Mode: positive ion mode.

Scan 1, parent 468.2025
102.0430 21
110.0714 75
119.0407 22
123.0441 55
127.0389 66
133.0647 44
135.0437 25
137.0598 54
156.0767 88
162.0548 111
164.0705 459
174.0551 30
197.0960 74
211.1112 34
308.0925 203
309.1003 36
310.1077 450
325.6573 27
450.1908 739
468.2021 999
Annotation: Tentative composition C26H30NO7+. Estimated probability 0.80. Elutes at 3.4 min.
Assigned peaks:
m/z 123.0441 C7H7O2+
m/z 127.0389 C6H7O3+
m/z 133.0647 C9H9O+
m/z 137.0598 C8H9O2+
m/z 162.0548 C9H8NO2+
m/z 164.0705 C9H10NO2+
m/z 174.0551 C10H8NO2+
m/z 197.0960 C14H13O+
m/z 211.1112 C15H15O+
m/z 308.0925 C18H14NO4+
m/z 310.1077 C18H16NO4+
m/z 450.1908 C26H28NO6+
m/z 468.2021 precursor

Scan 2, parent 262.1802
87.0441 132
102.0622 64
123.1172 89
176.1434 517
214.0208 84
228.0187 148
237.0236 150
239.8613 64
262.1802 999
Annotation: Likely formula C16H23NO2 ([M+H]+, ion C16H24NO2+). Estimated probability 0.76. Elutes at 3.4 min.
Assigned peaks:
m/z 87.0441 C4H7O2+
m/z 123.1172 C9H15+
m/z 176.1434 C12H18N+
m/z 262.1802 precursor

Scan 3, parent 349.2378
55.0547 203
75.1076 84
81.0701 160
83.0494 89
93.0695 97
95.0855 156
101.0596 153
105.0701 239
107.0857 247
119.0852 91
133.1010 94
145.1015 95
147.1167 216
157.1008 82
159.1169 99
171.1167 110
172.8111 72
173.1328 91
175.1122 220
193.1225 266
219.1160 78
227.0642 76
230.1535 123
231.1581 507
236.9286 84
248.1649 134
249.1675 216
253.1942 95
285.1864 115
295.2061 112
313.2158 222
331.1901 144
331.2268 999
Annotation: [M+H]+ of C21H32O4; a weak lead is Alfadolone, CC12CC(=O)C3C(CCC4CC(O)CCC43C)C1CCC2C(=O)CO or something close to it. Estimated probability 0.53. Elutes at 3.5 min.
Assigned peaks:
m/z 55.0547 C4H7+
m/z 81.0701 C6H9+
m/z 83.0494 C5H7O+
m/z 93.0695 C7H9+
m/z 95.0855 C7H11+
m/z 101.0596 C5H9O2+
m/z 105.0701 C8H9+
m/z 107.0857 C8H11+
m/z 119.0852 C9H11+
m/z 145.1015 C11H13+
m/z 147.1167 C11H15+
m/z 157.1008 C12H13+
m/z 159.1169 C12H15+
m/z 171.1167 C13H15+
m/z 173.1328 C13H17+
m/z 175.1122 C12H15O+
m/z 193.1225 C12H17O2+
m/z 295.2061 C21H27O+
m/z 313.2158 C21H29O2+
m/z 331.2268 C21H31O3+
Possible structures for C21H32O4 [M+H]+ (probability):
0.13 Alfadolone, CC12CC(=O)C3C(CCC4CC(O)CCC43C)C1CCC2C(=O)CO
0.13 CC(=O)C1(O)CCC2C3CCC4CC(O)CCC4(C)C3C(=O)CC21C
0.10 CC(=O)C1CCC2C3CCC4CC(O)C(O)CC4(C)C3C(=O)CC12C
0.64 not listed

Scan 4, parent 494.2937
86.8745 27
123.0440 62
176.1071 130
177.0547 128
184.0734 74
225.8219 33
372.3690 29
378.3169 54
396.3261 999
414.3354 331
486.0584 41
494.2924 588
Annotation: Likely formula C27H43NO5S ([M+H]+, ion C27H44NO5S+). Likely class: Steroids and steroid derivatives. Estimated probability 0.83. Elutes at 3.5 min.
Assigned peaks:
m/z 123.0440 C7H7O2+
m/z 176.1071 C11H14NO+
m/z 177.0547 C10H9O3+
m/z 396.3261 C27H42NO+
m/z 494.2924 precursor
Possible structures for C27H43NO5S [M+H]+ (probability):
0.14 CC1CCC2(NC1)OC1CC3C4CC=C5CC(OS(=O)(=O)O)CCC5(C)C4CCC3(C)C1C2C (in silico)
0.86 not listed

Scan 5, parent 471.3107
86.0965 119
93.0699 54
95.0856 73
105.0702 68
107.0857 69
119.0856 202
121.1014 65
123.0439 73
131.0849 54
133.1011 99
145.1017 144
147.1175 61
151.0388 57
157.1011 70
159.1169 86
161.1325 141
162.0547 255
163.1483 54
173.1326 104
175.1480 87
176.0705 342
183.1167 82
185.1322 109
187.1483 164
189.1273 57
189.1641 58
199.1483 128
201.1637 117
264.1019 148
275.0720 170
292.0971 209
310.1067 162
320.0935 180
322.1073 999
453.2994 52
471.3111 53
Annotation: By mass alone: 173.1326 C13H17+, 163.1483 C12H19+, 161.1325 C12H17+, 159.1169 C12H15+, 157.1011 C12H13+, 145.1017 C11H13+, 123.0439 C7H7O2+, 119.0856 C9H11+, 107.0857 C8H11+, 105.0702 C8H9+, 95.0856 C7H11+, 93.0699 C7H9+, 86.0965 C5H12N+. No confident formula. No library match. Elutes at 3.6 min.

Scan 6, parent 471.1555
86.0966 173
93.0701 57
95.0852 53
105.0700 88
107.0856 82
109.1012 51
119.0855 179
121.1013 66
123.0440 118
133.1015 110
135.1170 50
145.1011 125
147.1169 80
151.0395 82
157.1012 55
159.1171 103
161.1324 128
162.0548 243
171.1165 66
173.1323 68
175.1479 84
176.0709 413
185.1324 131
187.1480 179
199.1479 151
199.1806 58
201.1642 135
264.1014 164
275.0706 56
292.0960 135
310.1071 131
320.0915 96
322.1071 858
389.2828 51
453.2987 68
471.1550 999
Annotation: Ranked ion formulas (unconfirmed): C27H23N2O6+ 0.68. If right, neutral C27H22N2O6, [M+H]+. If C27H23N2O6+: fragments: 322.1071 C19H16NO4+, 320.0915 C19H14NO4+, 310.1071 C18H16NO4+, 292.0960 C18H14NO3+, 275.0706 C18H11O3+, 264.1014 C17H14NO2+, 176.0709 C10H10NO2+, 171.1165 C13H15+, 162.0548 C9H8NO2+, 159.1171 C12H15+, 157.1012 C12H13+, 151.0395 C8H7O3+, 147.1169 C11H15+, 145.1011 C11H13+, 123.0440 C7H7O2+, 119.0855 C9H11+, 109.1012 C8H13+, 107.0856 C8H11+, 105.0700 C8H9+, 95.0852 C7H11+, 93.0701 C7H9+, 86.0966 C5H12N+. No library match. Elutes at 3.6 min.

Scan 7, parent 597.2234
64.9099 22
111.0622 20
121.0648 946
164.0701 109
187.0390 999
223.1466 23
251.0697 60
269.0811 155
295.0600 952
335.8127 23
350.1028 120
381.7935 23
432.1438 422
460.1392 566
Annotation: Tentatively Cannabisin B, O=C(NCCc1ccc(O)cc1)C1=Cc2cc(O)c(O)cc2C(c2ccc(O)c(O)c2)C1C(=O)NCCc1ccc(O)cc1 (C34H32N2O8, [M+H]+). Estimated probability 0.53. Elutes at 3.6 min.
Assigned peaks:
m/z 121.0648 C8H9O+
m/z 164.0701 C9H10NO2+
m/z 187.0390 C11H7O3+
m/z 251.0697 C16H11O3+
m/z 269.0811 C16H13O4+
m/z 295.0600 C17H11O5+
m/z 350.1028 C20H16NO5+
m/z 432.1438 C25H22NO6+
m/z 460.1392 C26H22NO7+
Possible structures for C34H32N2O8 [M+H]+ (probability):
0.53 Cannabisin B, O=C(NCCc1ccc(O)cc1)C1=Cc2cc(O)c(O)cc2C(c2ccc(O)c(O)c2)C1C(=O)NCCc1ccc(O)cc1
0.05 O=C(C=C1c2ccc(O)c(O)c2C(c2ccc(O)c(O)c2)C1C(=O)NCCc1ccc(O)cc1)NCCc1ccc(O)cc1
0.04 O=C(C=C1c2cc(O)c(O)cc2C(c2ccc(O)c(O)c2)C1C(=O)NCCc1ccc(O)cc1)NCCc1ccc(O)cc1
0.03 O=C(NCCc1ccc(O)cc1)C1C(=Cc2ccc(O)c(O)c2)C(=O)N(CCc2ccc(O)cc2)C1c1ccc(O)c(O)c1
0.35 not listed

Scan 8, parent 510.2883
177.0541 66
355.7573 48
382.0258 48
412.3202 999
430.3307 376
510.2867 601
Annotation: Tentative composition C27H44NO6S+. This scan alone may not settle the call. Estimated probability 0.86. Elutes at 3.7 min.
Assigned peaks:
m/z 177.0541 C10H9O3+
m/z 412.3202 C27H42NO2+
m/z 430.3307 C27H44NO3+
m/z 510.2867 precursor

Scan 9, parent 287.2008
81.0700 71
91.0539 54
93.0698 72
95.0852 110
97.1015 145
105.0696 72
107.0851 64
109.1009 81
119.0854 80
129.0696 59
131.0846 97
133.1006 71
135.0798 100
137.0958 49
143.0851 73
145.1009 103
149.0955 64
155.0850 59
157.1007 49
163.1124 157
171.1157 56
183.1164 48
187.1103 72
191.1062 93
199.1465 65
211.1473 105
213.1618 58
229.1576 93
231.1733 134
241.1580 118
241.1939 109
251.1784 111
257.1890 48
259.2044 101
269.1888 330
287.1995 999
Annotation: Ion formula C19H27O2+; adduct and structure open. Estimated probability 0.99. Elutes at 3.7 min.
Assigned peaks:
m/z 81.0700 C6H9+
m/z 91.0539 C7H7+
m/z 93.0698 C7H9+
m/z 95.0852 C7H11+
m/z 97.1015 C7H13+
m/z 105.0696 C8H9+
m/z 107.0851 C8H11+
m/z 109.1009 C8H13+
m/z 119.0854 C9H11+
m/z 129.0696 C10H9+
m/z 131.0846 C10H11+
m/z 135.0798 C9H11O+
m/z 137.0958 C9H13O+
m/z 143.0851 C11H11+
m/z 145.1009 C11H13+
m/z 149.0955 C10H13O+
m/z 155.0850 C12H11+
m/z 157.1007 C12H13+
m/z 163.1124 C11H15O+
m/z 183.1164 C14H15+
m/z 191.1062 C12H15O2+
m/z 211.1473 C16H19+
m/z 241.1580 C17H21O+
m/z 287.1995 precursor

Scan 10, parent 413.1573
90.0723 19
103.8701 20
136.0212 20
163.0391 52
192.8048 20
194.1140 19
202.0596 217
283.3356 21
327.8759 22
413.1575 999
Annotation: Tentative composition C21H26NaO7+. Estimated probability 0.85. Elutes at 3.7 min.
Assigned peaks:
m/z 163.0391 C9H7O3+
m/z 202.0596 C10H11NaO3+•
m/z 413.1575 precursor
Possible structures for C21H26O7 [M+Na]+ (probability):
0.24 CC=Cc1cc(O)c(OC(C)C(O)c2cc(OC)c(O)c(OC)c2)c(OC)c1
0.05 CC=Cc1cc(O)c(OC(C)C(O)c2cc(O)c(OC)c(OC)c2)c(OC)c1 (in silico)
0.71 not listed

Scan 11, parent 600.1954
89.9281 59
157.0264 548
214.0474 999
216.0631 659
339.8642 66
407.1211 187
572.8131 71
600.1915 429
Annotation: Tentative composition C30H31N3NaO9+. Estimated probability 0.51. Elutes at 3.7 min.
Assigned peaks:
m/z 157.0264 C8H6NaO2+
m/z 214.0474 C10H9NNaO3+
m/z 216.0631 C10H11NNaO3+
m/z 407.1211 C20H20N2NaO6+
m/z 600.1915 precursor
Possible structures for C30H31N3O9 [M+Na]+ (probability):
0.10 CC(=O)NCCc1ccc2c(c1)OC(c1ccc3c(c1)OC(c1ccc(O)c(O)c1)C(NC(C)=O)O3)C(NC(C)=O)O2
0.07 CC(=O)NCCc1ccc2c(c1)OC(NC(C)=O)C(c1ccc3c(c1)OC(NC(C)=O)C(c1ccc(O)c(O)c1)O3)O2
0.05 CC(=O)NCCc1ccc2c(c1)OC(NC(C)=O)C(c1ccc3c(c1)OC(c1ccc(O)c(O)c1)C(NC(C)=O)O3)O2
0.04 CC(=O)NCCc1ccc2c(c1)OC(c1ccc3c(c1)OC(NC(C)=O)C(c1ccc(O)c(O)c1)O3)C(NC(C)=O)O2
0.74 not listed

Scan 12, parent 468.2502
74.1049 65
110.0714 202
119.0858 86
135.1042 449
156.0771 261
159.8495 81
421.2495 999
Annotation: By mass alone: 156.0771 C6H10N3O2+, 119.0858 C9H11+, 110.0714 C5H8N3+. Possible markers: 110.0714 (histidine immonium). Ranked ion formulas (unconfirmed): C26H34N3O5+ 0.32. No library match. Elutes at 3.7 min.

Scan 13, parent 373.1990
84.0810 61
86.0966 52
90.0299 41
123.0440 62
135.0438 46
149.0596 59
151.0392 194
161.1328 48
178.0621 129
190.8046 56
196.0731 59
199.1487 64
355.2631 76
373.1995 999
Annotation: By mass alone: 161.1328 C12H17+, 123.0440 C7H7O2+, 86.0966 C5H12N+, 84.0810 C5H10N+. Possible markers: 86.0966 (leucine or isoleucine immonium), 84.0810 (lysine or pipecolate immonium). No confident formula. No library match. Elutes at 3.8 min.

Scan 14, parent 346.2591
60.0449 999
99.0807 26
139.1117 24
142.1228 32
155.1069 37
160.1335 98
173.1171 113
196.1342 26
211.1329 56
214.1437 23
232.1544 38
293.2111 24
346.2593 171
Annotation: Tentative composition C18H36NO5+. This scan alone may not settle the call. Estimated probability 0.83. Elutes at 3.8 min.
Assigned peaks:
m/z 60.0449 C2H6NO+
m/z 160.1335 C8H18NO2+
m/z 173.1171 C9H17O3+
m/z 346.2593 precursor

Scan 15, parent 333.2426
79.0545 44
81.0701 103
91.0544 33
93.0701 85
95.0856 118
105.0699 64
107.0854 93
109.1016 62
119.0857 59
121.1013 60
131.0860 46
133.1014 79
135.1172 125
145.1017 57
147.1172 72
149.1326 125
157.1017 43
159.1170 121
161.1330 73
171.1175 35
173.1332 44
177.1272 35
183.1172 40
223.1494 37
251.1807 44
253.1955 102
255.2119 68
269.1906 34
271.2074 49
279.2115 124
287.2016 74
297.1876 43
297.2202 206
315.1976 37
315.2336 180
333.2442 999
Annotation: Likely formula C21H32O3 ([M+H]+, ion C21H33O3+). Likely class: Steroids and steroid derivatives. Estimated probability 0.90. Elutes at 3.8 min.
Assigned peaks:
m/z 79.0545 C6H7+
m/z 81.0701 C6H9+
m/z 91.0544 C7H7+
m/z 93.0701 C7H9+
m/z 95.0856 C7H11+
m/z 105.0699 C8H9+
m/z 107.0854 C8H11+
m/z 109.1016 C8H13+
m/z 119.0857 C9H11+
m/z 131.0860 C10H11+
m/z 145.1017 C11H13+
m/z 147.1172 C11H15+
m/z 149.1326 C11H17+
m/z 157.1017 C12H13+
m/z 159.1170 C12H15+
m/z 161.1330 C12H17+
m/z 171.1175 C13H15+
m/z 173.1332 C13H17+
m/z 177.1272 C12H17O+
m/z 183.1172 C14H15+
m/z 253.1955 C19H25+
m/z 255.2119 C19H27+
m/z 269.1906 C19H25O+
m/z 279.2115 C21H27+
m/z 287.2016 C19H27O2+
m/z 333.2442 precursor
Possible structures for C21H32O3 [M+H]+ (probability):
0.10 CC12CCC3C(CCC4CC(O)CCC43C)C1CC=C2C(=O)CO (in silico)
0.07 Alfaxalone, CC(=O)C1CCC2C3CCC4CC(O)CCC4(C)C3C(=O)CC12C
0.06 CC(=O)C1=CC(O)C2C3CCC4CC(O)CCC4(C)C3CCC12C
0.04 CC(=O)C1CC2C3CCC4CC(O)CCC4(C)C3CCC2(C)C1=O
0.03 CC(=O)C12OC1CC1C3CCC4CC(O)CCC4(C)C3CCC12C
0.70 not listed

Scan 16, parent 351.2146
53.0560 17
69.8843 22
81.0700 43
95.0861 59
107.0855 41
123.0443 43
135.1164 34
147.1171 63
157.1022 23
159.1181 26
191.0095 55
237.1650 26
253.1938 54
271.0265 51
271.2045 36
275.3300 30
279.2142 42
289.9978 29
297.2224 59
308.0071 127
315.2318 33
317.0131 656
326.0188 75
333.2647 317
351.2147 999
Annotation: Tentative composition C18H32NaO5+. This ion alone may not settle the call. Elutes at 3.9 min.

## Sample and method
Source given for the study: environmental samples
Instrument: Q Exactive
Preparation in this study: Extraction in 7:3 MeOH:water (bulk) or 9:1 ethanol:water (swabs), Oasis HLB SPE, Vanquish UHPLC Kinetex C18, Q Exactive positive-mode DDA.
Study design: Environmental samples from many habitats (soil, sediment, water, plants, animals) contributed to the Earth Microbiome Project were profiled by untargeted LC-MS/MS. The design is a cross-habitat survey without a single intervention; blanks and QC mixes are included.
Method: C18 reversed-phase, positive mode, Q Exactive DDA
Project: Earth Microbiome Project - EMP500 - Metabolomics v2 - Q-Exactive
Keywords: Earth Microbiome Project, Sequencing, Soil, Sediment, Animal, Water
